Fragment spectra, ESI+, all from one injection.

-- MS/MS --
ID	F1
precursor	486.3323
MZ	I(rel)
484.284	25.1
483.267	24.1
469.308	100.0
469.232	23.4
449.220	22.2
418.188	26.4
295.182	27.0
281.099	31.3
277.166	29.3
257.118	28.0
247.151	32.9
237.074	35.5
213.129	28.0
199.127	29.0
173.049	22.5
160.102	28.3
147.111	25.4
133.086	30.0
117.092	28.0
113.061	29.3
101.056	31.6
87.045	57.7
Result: Precursor loses NH3 to 469.308. By mass alone: 147.111 C6H15N2O2+, 87.045 C4H7O2+. No confident formula. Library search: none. RT 3.9 min.

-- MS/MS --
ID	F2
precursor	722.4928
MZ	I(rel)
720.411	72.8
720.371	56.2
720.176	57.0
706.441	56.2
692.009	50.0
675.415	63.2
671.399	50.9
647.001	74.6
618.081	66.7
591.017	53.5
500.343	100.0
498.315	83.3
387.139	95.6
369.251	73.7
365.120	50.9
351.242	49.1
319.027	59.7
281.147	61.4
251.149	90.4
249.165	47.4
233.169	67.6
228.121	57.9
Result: Candidate ion formulas, none certain: C37H73NO10P+ (53% of fragment height). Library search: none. RT 3.9 min.

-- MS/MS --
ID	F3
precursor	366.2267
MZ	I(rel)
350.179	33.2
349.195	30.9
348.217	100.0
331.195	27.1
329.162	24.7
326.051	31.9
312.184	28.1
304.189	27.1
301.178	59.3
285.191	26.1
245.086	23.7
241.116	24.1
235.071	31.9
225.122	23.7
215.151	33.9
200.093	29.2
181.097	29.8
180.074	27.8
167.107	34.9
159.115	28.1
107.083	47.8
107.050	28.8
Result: Tentative composition C20H32NO5+. Much of the strong signal is not assigned to this ion. RT 4.0 min.

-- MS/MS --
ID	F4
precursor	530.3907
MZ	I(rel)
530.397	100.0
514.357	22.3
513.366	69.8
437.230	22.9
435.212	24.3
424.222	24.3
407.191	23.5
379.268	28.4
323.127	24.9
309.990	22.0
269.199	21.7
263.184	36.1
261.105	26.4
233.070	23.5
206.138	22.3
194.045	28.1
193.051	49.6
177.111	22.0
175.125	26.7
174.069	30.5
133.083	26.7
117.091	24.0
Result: Precursor loses NH3 to 513.366. No confident formula. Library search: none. RT 4.1 min.

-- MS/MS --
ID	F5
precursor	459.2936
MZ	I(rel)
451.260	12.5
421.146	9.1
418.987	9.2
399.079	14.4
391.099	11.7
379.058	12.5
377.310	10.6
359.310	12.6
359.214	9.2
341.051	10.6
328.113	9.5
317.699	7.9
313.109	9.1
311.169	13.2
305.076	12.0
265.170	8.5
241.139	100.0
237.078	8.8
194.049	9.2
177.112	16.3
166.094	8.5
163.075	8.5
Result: Tentatively the lipid MG 8:0 (C11H22O4, [2M+Na]+). This ion alone may not settle the call. RT 4.3 min.
Peaks:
311.169 C13H27O8+
241.139 C11H22NaO4+
177.112 C8H17O4+
163.075 C10H11O2+

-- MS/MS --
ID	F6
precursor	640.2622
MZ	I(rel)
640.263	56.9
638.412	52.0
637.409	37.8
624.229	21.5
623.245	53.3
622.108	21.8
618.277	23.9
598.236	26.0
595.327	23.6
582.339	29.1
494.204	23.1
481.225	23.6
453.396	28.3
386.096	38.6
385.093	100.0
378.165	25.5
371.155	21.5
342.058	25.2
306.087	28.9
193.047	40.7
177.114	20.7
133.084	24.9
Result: Precursor loses C6H10O4 to 494.204. No confident formula. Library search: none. RT 4.4 min.

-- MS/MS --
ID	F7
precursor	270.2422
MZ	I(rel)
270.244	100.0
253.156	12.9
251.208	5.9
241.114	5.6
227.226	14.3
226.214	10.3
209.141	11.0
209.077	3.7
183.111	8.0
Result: Tentative composition C16H32NO2+. RT 4.5 min.

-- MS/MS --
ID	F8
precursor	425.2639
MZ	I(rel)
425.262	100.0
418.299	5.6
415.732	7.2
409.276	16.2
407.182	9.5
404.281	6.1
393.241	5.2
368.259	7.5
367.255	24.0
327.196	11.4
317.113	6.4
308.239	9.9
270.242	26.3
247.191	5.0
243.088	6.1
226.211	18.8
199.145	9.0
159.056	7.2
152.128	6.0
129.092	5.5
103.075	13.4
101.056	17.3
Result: Tentative composition C20H38N2NaO6+. This scan alone may not settle the call. RT 4.5 min.

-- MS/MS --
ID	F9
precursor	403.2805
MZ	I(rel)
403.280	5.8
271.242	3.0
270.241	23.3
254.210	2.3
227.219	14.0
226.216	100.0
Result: Tentative composition C20H39N2O6+. Class: Carboxylic acids and derivatives. RT 4.5 min.
Peaks:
403.280 C20H39N2O6+ precursor
270.241 C16H32NO2+
226.216 C14H28NO+
Ranked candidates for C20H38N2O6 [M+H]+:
CCCCCCCCCCCC(=O)N(CCO)CCN(CC(=O)O)CC(=O)O: 28%
CCCCCCCCCCCC(=O)NCCN(CCOCC(=O)O)CC(=O)O: 10%
not listed: 62%

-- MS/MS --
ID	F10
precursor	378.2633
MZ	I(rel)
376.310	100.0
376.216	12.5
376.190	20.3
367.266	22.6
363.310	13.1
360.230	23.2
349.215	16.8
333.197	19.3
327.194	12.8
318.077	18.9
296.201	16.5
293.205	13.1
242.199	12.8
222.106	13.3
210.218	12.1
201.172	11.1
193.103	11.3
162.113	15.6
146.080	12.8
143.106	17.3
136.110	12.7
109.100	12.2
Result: Tentative composition C22H36NO4+. Much of the strong signal is not assigned to this ion. RT 4.6 min.

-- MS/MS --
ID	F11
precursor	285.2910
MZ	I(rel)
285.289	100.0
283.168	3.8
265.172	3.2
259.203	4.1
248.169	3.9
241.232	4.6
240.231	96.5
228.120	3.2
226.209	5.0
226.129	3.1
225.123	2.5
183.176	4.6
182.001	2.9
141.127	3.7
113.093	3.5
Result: C17H37N2O+; most likely C17H36N2O as [M+H]+. No structure assigned. This scan alone may not settle the call. RT 4.7 min.
Peaks:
285.289 C17H37N2O+ precursor
240.231 C15H30NO+
183.176 C12H23O+
Ranked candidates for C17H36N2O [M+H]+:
N-[3-(Dimethylamino)propyl]dodecanamide, CCCCCCCCCCCC(=O)NCCCN(C)C: 11%
N-[2-(dimethylamino)ethyl]tridecanamide, CCCCCCCCCCCCC(=O)NCCN(C)C: 3%
not listed: 86%

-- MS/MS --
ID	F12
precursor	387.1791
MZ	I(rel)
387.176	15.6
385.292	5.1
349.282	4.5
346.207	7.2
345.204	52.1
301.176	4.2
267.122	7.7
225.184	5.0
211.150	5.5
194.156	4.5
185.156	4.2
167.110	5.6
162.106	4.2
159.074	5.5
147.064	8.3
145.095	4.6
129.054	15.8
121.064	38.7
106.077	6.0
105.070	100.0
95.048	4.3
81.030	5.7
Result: [M+H]+ of C22H26O6; best candidate, uncertain: Cc1ccc(C2OC3COC(c4ccc(C)cc4)OC3C(C(O)CO)O2)cc1. RT 4.8 min.
Peaks:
387.176 C22H27O6+ precursor
267.122 C14H19O5+
211.150 C16H19+
147.064 C6H11O4+
129.054 C6H9O3+
121.064 C8H9O+
105.070 C8H9+
95.048 C6H7O+
Ranked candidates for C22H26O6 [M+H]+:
Cc1ccc(C2OC3COC(c4ccc(C)cc4)OC3C(C(O)CO)O2)cc1: 51%
not listed: 49%

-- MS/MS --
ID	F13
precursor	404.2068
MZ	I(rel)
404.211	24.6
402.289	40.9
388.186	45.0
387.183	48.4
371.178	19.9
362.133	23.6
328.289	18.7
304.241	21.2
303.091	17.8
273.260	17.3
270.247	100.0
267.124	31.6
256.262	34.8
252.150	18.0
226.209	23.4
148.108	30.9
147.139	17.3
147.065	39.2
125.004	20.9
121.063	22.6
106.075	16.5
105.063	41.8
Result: Precursor loses NH3 to 387.183. By mass alone: 147.139 C8H19O2+. No confident formula. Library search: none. RT 4.8 min.

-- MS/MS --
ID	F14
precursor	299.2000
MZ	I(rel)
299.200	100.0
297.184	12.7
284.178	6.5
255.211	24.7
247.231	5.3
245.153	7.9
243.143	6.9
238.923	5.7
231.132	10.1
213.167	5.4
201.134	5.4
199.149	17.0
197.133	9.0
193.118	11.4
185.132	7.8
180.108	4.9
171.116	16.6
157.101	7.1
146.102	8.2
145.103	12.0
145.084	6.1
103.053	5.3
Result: Tentative composition C20H27O2+. RT 5.0 min.

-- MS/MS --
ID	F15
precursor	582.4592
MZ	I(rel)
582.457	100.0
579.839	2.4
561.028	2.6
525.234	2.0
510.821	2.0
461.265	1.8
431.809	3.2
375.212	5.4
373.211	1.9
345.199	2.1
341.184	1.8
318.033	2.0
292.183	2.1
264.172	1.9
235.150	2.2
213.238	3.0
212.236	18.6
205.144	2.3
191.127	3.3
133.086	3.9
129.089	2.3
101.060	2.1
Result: No confident formula. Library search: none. RT 5.0 min.

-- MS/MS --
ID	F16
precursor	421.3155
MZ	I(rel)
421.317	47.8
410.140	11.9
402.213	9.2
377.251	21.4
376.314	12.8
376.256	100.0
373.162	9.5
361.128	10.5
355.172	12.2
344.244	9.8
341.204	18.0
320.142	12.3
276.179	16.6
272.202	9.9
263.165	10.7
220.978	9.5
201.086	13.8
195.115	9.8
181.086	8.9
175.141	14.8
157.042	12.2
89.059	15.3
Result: Precursor loses C2H7N to 376.256. By mass alone: 89.059 C4H9O2+. Commonly read as 89.059 (polyethylene glycol unit), though other structures fit. No confident formula. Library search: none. RT 5.1 min.

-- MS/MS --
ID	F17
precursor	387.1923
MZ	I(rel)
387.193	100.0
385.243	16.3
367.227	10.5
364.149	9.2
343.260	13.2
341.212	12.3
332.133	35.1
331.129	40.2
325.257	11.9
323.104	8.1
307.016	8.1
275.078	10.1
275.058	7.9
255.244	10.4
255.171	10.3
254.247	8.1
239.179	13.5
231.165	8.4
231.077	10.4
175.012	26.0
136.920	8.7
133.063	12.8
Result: Precursor loses C4H8 to 331.129. Candidate ion formulas, none certain: C21H27N2O5+ (42% of fragment height). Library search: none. RT 5.1 min.

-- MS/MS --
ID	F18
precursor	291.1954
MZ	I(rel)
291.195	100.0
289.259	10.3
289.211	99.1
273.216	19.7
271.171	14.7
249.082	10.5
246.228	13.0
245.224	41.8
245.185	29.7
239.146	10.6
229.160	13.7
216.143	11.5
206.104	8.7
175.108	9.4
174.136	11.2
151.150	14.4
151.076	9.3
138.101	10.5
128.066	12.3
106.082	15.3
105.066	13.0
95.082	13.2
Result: Tentative composition C18H27O3+. This scan alone may not settle the call. Much of the strong signal is not assigned to this ion. RT 5.2 min.

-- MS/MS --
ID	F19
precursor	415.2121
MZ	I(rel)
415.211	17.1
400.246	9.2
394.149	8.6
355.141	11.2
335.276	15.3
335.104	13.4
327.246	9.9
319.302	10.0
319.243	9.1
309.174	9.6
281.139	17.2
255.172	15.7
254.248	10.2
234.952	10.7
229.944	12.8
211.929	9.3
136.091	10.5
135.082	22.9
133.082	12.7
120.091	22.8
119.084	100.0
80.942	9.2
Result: Tentative composition C24H31O6+. RT 5.3 min.
Peaks:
415.211 C24H31O6+ precursor
281.139 C15H21O5+
255.172 C18H23O+
135.082 C9H11O+
119.084 C9H11+

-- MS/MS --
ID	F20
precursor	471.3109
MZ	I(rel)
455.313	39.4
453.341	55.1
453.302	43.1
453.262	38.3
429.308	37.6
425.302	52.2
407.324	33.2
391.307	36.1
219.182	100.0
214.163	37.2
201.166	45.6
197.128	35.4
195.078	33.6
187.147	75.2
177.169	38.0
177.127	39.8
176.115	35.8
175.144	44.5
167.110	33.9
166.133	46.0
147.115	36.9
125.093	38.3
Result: Tentative composition C29H43O5+. This ion alone may not settle the call. Much of the strong signal is not assigned to this ion. RT 5.3 min.

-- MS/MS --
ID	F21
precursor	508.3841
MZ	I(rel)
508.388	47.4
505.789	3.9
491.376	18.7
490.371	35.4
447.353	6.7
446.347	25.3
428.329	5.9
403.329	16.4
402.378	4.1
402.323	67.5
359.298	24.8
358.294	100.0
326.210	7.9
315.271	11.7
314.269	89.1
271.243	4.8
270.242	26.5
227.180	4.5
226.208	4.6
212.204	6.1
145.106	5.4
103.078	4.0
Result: Precursor loses H2O to 490.371. No confident formula. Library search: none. RT 5.4 min.

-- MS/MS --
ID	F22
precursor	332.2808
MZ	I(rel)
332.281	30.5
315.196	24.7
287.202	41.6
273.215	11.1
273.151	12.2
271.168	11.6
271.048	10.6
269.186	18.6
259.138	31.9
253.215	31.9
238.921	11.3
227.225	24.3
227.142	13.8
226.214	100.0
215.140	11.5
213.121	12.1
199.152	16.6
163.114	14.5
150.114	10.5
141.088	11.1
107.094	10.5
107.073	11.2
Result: Tentative composition C18H38NO4+. This scan alone may not settle the call. Much of the strong signal is not assigned to this ion. RT 5.4 min.

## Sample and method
Organism or sample type: Homo sapiens
Instrument: maXis
Preparation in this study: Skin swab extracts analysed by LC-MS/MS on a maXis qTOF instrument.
Material: skin swab extract
Project: skin swabs
Keywords: skin swabs, lesions
